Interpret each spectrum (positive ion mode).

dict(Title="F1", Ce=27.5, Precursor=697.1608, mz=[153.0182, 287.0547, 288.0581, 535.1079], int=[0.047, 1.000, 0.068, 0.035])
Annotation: Ion C30H33O19+, likely [M+H]+ of C30H32O19; structure open.
Peaks:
- 153.0182 C7H5O4+
- 287.0547 C15H11O6+

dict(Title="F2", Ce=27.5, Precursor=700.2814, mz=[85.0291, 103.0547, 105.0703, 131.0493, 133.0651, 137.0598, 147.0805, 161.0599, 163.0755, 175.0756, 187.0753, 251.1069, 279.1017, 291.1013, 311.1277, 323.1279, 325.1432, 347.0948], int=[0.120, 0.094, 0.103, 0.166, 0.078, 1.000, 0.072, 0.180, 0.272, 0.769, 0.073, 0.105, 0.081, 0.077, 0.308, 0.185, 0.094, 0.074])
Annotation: Tentatively COc1cc(C2Oc3c(OC)cc(C=CCOC4OC(CO)C(O)C(O)C4O)cc3C2CO)ccc1OC1OC(CO)C(O)C(O)C1O or a related isomer (C32H42O16, [M+NH4]+). Likely class: 2-arylbenzofuran flavonoids.
Peaks:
- 85.0291 C4H5O2+
- 103.0547 C8H7+
- 105.0703 C8H9+
- 131.0493 C9H7O+
- 133.0651 C9H9O+
- 137.0598 C8H9O2+
- 147.0805 C10H11O+
- 161.0599 C10H9O2+
- 163.0755 C10H11O2+
- 175.0756 C11H11O2+
- 187.0753 C12H11O2+
- 251.1069 C17H15O2+
- 279.1017 C18H15O3+
- 291.1013 C19H15O3+
- 311.1277 C19H19O4+
- 323.1279 C20H19O4+
- 325.1432 C20H21O4+

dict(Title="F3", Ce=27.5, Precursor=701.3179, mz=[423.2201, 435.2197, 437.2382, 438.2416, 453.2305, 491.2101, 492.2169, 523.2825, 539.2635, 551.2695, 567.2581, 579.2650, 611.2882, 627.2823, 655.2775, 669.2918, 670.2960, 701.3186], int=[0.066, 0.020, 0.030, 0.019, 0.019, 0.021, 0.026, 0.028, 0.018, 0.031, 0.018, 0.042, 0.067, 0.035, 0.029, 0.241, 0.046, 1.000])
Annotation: Tentative composition C38H45N4O9+.
Peaks:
- 435.2197 C28H27N4O+
- 453.2305 C28H29N4O2+
- 491.2101 C30H27N4O3+
- 523.2825 C30H39N2O6+
- 551.2695 C35H37NO5+•
- 611.2882 C35H39N4O6+
- 627.2823 C35H39N4O7+
- 655.2775 C36H39N4O8+
- 669.2918 C37H41N4O8+
- 701.3186 C38H45N4O9+ (precursor)

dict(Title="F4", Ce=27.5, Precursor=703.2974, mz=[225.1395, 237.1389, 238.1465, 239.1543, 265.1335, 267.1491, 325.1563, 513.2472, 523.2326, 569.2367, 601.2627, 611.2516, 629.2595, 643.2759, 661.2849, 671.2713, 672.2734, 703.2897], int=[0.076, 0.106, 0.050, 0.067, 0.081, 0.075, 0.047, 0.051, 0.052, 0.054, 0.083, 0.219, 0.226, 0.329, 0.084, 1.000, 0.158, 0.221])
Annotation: Tentative composition C37H43N4O10+.
Peaks:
- 225.1395 C15H17N2+
- 237.1389 C16H17N2+
- 239.1543 C16H19N2+
- 265.1335 C17H17N2O+
- 267.1491 C17H19N2O+
- 325.1563 C19H21N2O3+
- 611.2516 C34H35N4O7+
- 643.2759 C35H39N4O8+
- 671.2713 C36H39N4O9+

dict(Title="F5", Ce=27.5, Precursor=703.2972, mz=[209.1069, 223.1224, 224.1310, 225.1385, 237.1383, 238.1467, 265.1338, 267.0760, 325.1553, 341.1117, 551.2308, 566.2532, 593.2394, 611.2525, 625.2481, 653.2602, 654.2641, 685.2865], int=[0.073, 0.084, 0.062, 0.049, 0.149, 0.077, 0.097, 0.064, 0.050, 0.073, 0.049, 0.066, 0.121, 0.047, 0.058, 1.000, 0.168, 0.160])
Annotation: Ion C37H43N4O10+, likely [M+H]+ of C37H42N4O10; structure open.
Peaks:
- 209.1069 C14H13N2+
- 225.1385 C15H17N2+
- 237.1383 C16H17N2+
- 265.1338 C17H17N2O+
- 325.1553 C19H21N2O3+
- 551.2308 C32H31N4O5+
- 611.2525 C34H35N4O7+
- 653.2602 C36H37N4O8+
- 685.2865 C37H41N4O9+
Candidates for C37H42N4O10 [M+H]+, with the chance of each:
- 0.16 CCC1c2cc3[nH]c(c(C(=O)C(=O)OC)c4nc(cc5[nH]c(cc(n2)C1C)c(C(C)=O)c5C)C(C)(O)C4(O)CCC(=O)OC)c(C(=O)OC)c3C
- 0.10 CCC1(O)c2cc3[nH]c(c(C(=O)C(=O)OC)c4nc(cc5[nH]c(cc(n2)C1(C)O)c(C(C)=O)c5C)C(C)C4CCC(=O)OC)c(C(=O)OC)c3C
- 0.74 something else

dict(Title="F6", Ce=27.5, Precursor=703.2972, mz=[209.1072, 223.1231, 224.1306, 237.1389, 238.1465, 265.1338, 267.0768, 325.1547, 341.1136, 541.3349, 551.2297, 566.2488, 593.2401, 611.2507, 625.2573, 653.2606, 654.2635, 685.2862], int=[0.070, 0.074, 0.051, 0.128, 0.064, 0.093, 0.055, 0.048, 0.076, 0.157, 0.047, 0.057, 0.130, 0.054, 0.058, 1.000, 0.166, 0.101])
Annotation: Ion C37H43N4O10+, likely [M+H]+ of C37H42N4O10; structure open.
Peaks:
- 209.1072 C14H13N2+
- 223.1231 C15H15N2+
- 237.1389 C16H17N2+
- 265.1338 C17H17N2O+
- 267.0768 C15H11N2O3+
- 325.1547 C19H21N2O3+
- 341.1136 C18H17N2O5+
- 611.2507 C34H35N4O7+
- 625.2573 C36H37N2O8+
- 653.2606 C36H37N4O8+
Candidates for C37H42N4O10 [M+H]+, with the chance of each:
- 0.16 CCC1c2cc3[nH]c(c(C(=O)C(=O)OC)c4nc(cc5[nH]c(cc(n2)C1C)c(C(C)=O)c5C)C(C)(O)C4(O)CCC(=O)OC)c(C(=O)OC)c3C
- 0.10 CCC1(O)c2cc3[nH]c(c(C(=O)C(=O)OC)c4nc(cc5[nH]c(cc(n2)C1(C)O)c(C(C)=O)c5C)C(C)C4CCC(=O)OC)c(C(=O)OC)c3C
- 0.74 something else

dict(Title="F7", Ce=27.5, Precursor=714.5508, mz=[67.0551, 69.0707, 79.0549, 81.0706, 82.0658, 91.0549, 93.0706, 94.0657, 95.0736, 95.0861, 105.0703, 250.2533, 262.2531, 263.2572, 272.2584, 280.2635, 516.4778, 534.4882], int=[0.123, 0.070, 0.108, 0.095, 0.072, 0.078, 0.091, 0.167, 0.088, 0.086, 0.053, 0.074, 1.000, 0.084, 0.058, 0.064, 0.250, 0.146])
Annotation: A weak lead: HexCer 34:2;O3, C40H75NO9, [M+H]+.
Peaks:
- 67.0551 C5H7+
- 69.0707 C5H9+
- 79.0549 C6H7+
- 81.0706 C6H9+
- 82.0658 C5H8N+
- 91.0549 C7H7+
- 93.0706 C7H9+
- 94.0657 C6H8N+
- 95.0861 C7H11+
- 105.0703 C8H9+
- 250.2533 C17H32N+
- 262.2531 C18H32N+
- 272.2584 C16H34NO2+
- 280.2635 C18H34NO+
- 516.4778 C34H62NO2+
- 534.4882 C34H64NO3+

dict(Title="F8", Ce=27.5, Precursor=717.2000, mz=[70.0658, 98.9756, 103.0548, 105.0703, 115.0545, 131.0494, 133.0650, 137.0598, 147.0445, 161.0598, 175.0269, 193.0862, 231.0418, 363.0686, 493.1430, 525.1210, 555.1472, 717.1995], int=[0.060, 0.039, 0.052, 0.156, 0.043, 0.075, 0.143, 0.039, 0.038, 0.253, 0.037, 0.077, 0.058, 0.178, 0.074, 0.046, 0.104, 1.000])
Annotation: Losses from the precursor: C6H10O5 to 555.1472. Small ions: 115.0545 C9H7+, 105.0703 C8H9+, 103.0548 C8H7+.

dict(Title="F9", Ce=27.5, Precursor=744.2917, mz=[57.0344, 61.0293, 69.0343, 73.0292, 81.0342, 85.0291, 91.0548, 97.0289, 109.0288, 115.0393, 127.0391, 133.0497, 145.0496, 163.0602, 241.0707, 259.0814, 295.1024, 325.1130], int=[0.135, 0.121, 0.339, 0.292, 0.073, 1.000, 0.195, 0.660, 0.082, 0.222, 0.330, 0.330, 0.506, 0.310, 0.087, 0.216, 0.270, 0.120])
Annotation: Tentative composition C30H50NO20+.
Peaks:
- 57.0344 C3H5O+
- 61.0293 C2H5O2+
- 69.0343 C4H5O+
- 73.0292 C3H5O2+
- 81.0342 C5H5O+
- 85.0291 C4H5O2+
- 91.0548 C7H7+
- 97.0289 C5H5O2+
- 109.0288 C6H5O2+
- 115.0393 C5H7O3+
- 127.0391 C6H7O3+
- 133.0497 C5H9O4+
- 145.0496 C6H9O4+
- 163.0602 C6H11O5+
- 241.0707 C11H13O6+
- 259.0814 C11H15O7+
- 295.1024 C11H19O9+
- 325.1130 C12H21O10+

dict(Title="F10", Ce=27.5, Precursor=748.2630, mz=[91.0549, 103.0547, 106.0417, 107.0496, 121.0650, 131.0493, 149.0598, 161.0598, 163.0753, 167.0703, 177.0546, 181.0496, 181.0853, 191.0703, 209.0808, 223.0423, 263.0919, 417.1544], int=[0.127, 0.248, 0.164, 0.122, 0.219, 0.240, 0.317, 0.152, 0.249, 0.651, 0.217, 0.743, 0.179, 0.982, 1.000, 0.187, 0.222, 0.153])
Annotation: Small ions: 121.0650 C8H9O+, 107.0496 C7H7O+, 103.0547 C8H7+, 91.0549 C7H7+.

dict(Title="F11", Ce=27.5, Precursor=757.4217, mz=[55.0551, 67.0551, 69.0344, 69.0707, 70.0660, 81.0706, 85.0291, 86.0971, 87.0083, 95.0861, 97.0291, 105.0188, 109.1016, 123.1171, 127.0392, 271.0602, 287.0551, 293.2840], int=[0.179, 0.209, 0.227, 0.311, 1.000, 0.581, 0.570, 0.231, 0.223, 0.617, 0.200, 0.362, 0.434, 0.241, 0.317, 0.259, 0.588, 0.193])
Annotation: Small ions: 127.0392 C6H7O3+, 123.1171 C9H15+, 109.1016 C8H13+, 105.0188 C3H5O4+, 97.0291 C5H5O2+, 95.0861 C7H11+, 87.0083 C3H3O3+, 86.0971 C5H12N+, 85.0291 C4H5O2+.

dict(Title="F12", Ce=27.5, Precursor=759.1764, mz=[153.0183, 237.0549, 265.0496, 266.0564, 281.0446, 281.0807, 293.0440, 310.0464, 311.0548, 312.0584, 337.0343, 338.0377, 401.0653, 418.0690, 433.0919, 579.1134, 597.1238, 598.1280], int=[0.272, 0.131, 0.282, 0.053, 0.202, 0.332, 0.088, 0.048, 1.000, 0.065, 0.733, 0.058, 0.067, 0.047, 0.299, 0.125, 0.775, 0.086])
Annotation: Losses from the precursor: C6H10O5 to 597.1238, C6H12O6 to 579.1134.

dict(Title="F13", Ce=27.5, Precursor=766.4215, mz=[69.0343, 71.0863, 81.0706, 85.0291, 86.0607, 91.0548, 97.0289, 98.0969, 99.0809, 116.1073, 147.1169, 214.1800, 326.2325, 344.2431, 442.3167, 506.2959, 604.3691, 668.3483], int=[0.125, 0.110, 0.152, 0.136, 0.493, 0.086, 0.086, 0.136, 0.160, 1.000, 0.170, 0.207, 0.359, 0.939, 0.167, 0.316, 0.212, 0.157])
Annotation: Losses from the precursor: C6H10O5 to 604.3691, C12H20O10 to 442.3167. Small ions: 147.1169 C11H15+, 116.1073 C6H14NO+, 99.0809 C6H11O+, 98.0969 C6H12N+, 97.0289 C5H5O2+, 91.0548 C7H7+, 86.0607 C4H8NO+, 85.0291 C4H5O2+, 81.0706 C6H9+.

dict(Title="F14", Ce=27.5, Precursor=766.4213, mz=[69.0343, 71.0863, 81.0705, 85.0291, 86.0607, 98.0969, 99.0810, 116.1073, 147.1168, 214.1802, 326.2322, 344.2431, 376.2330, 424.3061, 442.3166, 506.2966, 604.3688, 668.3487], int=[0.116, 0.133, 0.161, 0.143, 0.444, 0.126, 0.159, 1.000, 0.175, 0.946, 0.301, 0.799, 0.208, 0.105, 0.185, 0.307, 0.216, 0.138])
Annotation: Losses from the precursor: C6H10O5 to 604.3688, C12H20O10 to 442.3166. Small ions: 147.1168 C11H15+, 116.1073 C6H14NO+, 99.0810 C6H11O+, 98.0969 C6H12N+, 86.0607 C4H8NO+, 85.0291 C4H5O2+, 81.0705 C6H9+.

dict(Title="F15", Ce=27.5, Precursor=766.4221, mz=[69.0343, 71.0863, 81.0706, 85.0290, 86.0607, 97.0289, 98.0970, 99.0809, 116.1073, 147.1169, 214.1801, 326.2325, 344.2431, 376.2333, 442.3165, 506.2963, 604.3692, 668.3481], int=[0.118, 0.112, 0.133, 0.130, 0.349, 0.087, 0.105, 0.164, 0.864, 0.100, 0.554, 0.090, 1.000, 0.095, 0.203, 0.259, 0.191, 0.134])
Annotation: Losses from the precursor: C6H10O5 to 604.3692, C12H20O10 to 442.3165. Small ions: 147.1169 C11H15+, 116.1073 C6H14NO+, 99.0809 C6H11O+, 98.0970 C6H12N+, 97.0289 C5H5O2+, 86.0607 C4H8NO+, 85.0290 C4H5O2+, 81.0706 C6H9+.

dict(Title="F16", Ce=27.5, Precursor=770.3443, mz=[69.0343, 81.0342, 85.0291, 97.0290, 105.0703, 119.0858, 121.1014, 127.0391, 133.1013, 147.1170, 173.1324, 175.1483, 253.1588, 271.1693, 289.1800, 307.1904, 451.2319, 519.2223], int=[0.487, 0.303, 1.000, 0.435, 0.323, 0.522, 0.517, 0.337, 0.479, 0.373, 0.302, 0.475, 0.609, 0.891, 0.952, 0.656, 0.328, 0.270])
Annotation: Small ions: 173.1324 C13H17+, 147.1170 C11H15+, 133.1013 C10H13+, 127.0391 C6H7O3+, 121.1014 C9H13+, 119.0858 C9H11+, 105.0703 C8H9+, 97.0290 C5H5O2+, 85.0291 C4H5O2+.

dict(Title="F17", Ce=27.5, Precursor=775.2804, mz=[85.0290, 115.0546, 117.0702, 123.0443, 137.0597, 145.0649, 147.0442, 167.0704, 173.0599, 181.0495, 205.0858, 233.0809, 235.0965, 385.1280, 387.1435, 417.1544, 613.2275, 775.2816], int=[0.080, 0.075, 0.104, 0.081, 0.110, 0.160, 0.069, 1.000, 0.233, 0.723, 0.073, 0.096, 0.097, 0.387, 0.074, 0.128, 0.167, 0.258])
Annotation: Ion C38H47O17+, likely [M+H]+ of C38H46O17; structure open. Likely class: Lignan glycosides.
Peaks:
- 85.0290 C4H5O2+
- 115.0546 C9H7+
- 117.0702 C9H9+
- 123.0443 C7H7O2+
- 137.0597 C8H9O2+
- 145.0649 C10H9O+
- 147.0442 C9H7O2+
- 167.0704 C9H11O3+
- 173.0599 C11H9O2+
- 181.0495 C9H9O4+
- 205.0858 C12H13O3+
- 233.0809 C13H13O4+
- 235.0965 C13H15O4+
- 385.1280 C21H21O7+
- 387.1435 C21H23O7+
- 417.1544 C22H25O8+
- 613.2275 C32H37O12+
- 775.2816 C38H47O17+ (precursor)

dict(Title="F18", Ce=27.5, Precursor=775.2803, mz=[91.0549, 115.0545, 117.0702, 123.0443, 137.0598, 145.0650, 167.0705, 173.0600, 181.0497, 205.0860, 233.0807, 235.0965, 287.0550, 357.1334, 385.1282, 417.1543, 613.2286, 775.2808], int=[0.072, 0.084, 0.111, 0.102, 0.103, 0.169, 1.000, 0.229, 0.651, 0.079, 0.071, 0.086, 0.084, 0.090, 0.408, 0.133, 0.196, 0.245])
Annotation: Ion C38H47O17+, likely [M+H]+ of C38H46O17; structure open. Likely class: Lignan glycosides.
Peaks:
- 91.0549 C7H7+
- 115.0545 C9H7+
- 117.0702 C9H9+
- 123.0443 C7H7O2+
- 137.0598 C8H9O2+
- 145.0650 C10H9O+
- 167.0705 C9H11O3+
- 173.0600 C11H9O2+
- 181.0497 C9H9O4+
- 205.0860 C12H13O3+
- 233.0807 C13H13O4+
- 235.0965 C13H15O4+
- 287.0550 C15H11O6+
- 357.1334 C20H21O6+
- 385.1282 C21H21O7+
- 417.1543 C22H25O8+
- 613.2286 C32H37O12+
- 775.2808 C38H47O17+ (precursor)

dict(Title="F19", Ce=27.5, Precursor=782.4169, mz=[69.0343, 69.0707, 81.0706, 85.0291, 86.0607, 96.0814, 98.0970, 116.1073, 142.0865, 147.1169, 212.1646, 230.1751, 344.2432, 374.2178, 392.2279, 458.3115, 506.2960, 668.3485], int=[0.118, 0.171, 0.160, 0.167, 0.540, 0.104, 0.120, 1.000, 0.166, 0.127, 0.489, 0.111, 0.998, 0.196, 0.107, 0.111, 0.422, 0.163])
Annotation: Losses from the precursor: C12H20O10 to 458.3115. Small ions: 147.1169 C11H15+, 142.0865 C7H12NO2+, 116.1073 C6H14NO+, 98.0970 C6H12N+, 96.0814 C6H10N+, 86.0607 C4H8NO+, 85.0291 C4H5O2+, 81.0706 C6H9+.

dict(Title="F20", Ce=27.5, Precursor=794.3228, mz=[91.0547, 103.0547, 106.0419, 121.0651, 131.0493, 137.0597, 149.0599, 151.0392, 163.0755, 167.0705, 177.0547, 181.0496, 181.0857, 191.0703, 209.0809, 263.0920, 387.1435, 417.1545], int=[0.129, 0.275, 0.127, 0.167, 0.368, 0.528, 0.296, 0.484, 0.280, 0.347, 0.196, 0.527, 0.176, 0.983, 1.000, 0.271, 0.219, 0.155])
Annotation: Tentatively COc1cc(C(O)C(CO)Oc2c(OC)cc(C3OC(c4cc(OC)c(O)c(OC)c4)C4COCC34)cc2OC)ccc1OC1OC(CO)C(O)C(O)C1O or a related isomer (C38H48O17, [M+NH4]+).
Peaks:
- 91.0547 C7H7+
- 103.0547 C8H7+
- 106.0419 C7H6O+•
- 121.0651 C8H9O+
- 131.0493 C9H7O+
- 137.0597 C8H9O2+
- 149.0599 C9H9O2+
- 151.0392 C8H7O3+
- 163.0755 C10H11O2+
- 167.0705 C9H11O3+
- 177.0547 C10H9O3+
- 181.0496 C9H9O4+
- 181.0857 C10H13O3+
- 191.0703 C11H11O3+
- 209.0809 C11H13O4+
- 263.0920 C14H15O5+
- 417.1545 C22H25O8+

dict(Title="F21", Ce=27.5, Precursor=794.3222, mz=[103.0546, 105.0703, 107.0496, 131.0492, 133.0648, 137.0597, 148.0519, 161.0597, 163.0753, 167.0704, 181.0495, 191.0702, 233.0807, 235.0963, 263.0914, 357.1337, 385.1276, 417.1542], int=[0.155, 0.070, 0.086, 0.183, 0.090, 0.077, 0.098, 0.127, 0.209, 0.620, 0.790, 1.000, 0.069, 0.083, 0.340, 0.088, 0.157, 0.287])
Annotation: Tentatively COc1cc(C(O)C(CO)Oc2c(OC)cc(C3OC(c4cc(OC)c(O)c(OC)c4)C4COCC34)cc2OC)ccc1OC1OC(CO)C(O)C(O)C1O or a related isomer (C38H48O17, [M+NH4]+).
Peaks:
- 103.0546 C8H7+
- 105.0703 C8H9+
- 107.0496 C7H7O+
- 131.0492 C9H7O+
- 133.0648 C9H9O+
- 137.0597 C8H9O2+
- 161.0597 C10H9O2+
- 163.0753 C10H11O2+
- 167.0704 C9H11O3+
- 181.0495 C9H9O4+
- 191.0702 C11H11O3+
- 233.0807 C13H13O4+
- 235.0963 C13H15O4+
- 263.0914 C14H15O5+
- 357.1337 C20H21O6+
- 417.1542 C22H25O8+

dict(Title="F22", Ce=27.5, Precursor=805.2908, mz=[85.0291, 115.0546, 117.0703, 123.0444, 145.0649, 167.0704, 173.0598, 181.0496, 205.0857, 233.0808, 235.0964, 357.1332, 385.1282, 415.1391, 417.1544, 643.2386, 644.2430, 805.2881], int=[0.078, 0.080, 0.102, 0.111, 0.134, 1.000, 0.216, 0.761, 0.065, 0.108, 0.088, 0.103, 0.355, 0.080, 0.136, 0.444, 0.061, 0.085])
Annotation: Ion C39H49O18+, likely [M+H]+ of C39H48O18; structure open. Likely class: Lignan glycosides.
Peaks:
- 85.0291 C4H5O2+
- 115.0546 C9H7+
- 117.0703 C9H9+
- 123.0444 C7H7O2+
- 145.0649 C10H9O+
- 167.0704 C9H11O3+
- 173.0598 C11H9O2+
- 181.0496 C9H9O4+
- 205.0857 C12H13O3+
- 233.0808 C13H13O4+
- 235.0964 C13H15O4+
- 357.1332 C20H21O6+
- 385.1282 C21H21O7+
- 415.1391 C22H23O8+
- 417.1544 C22H25O8+
- 643.2386 C33H39O13+
- 805.2881 C39H49O18+ (precursor)

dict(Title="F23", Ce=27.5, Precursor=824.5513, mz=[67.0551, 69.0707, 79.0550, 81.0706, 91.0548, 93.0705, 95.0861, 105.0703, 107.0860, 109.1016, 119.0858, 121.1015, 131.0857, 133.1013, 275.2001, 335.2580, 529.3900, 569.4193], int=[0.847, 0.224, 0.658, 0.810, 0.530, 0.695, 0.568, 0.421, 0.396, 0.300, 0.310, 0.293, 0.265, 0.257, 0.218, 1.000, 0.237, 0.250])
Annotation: Small ions: 133.1013 C10H13+, 131.0857 C10H11+, 121.1015 C9H13+, 119.0858 C9H11+, 109.1016 C8H13+, 107.0860 C8H11+, 105.0703 C8H9+, 95.0861 C7H11+, 93.0705 C7H9+, 91.0548 C7H7+, 81.0706 C6H9+.

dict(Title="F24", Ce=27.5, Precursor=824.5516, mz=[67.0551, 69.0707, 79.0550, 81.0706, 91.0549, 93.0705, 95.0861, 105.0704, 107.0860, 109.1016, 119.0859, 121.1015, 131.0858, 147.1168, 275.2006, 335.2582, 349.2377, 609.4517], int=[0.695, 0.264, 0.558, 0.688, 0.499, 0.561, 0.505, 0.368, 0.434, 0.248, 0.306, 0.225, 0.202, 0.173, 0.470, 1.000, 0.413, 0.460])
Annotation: Small ions: 147.1168 C11H15+, 131.0858 C10H11+, 121.1015 C9H13+, 119.0859 C9H11+, 109.1016 C8H13+, 107.0860 C8H11+, 105.0704 C8H9+, 95.0861 C7H11+, 93.0705 C7H9+, 91.0549 C7H7+.

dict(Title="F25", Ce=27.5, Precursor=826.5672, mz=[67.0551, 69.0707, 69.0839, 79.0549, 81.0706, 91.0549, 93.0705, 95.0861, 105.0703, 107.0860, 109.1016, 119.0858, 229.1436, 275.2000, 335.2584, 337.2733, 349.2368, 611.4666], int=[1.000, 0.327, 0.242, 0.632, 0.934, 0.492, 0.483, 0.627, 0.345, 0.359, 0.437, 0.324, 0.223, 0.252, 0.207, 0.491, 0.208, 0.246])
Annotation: Small ions: 119.0858 C9H11+, 109.1016 C8H13+, 107.0860 C8H11+, 105.0703 C8H9+, 95.0861 C7H11+, 93.0705 C7H9+, 91.0549 C7H7+, 81.0706 C6H9+, 79.0549 C6H7+.

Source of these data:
Study organism: Platycodon grandiflorus
Instrument: Q Exactive
Study: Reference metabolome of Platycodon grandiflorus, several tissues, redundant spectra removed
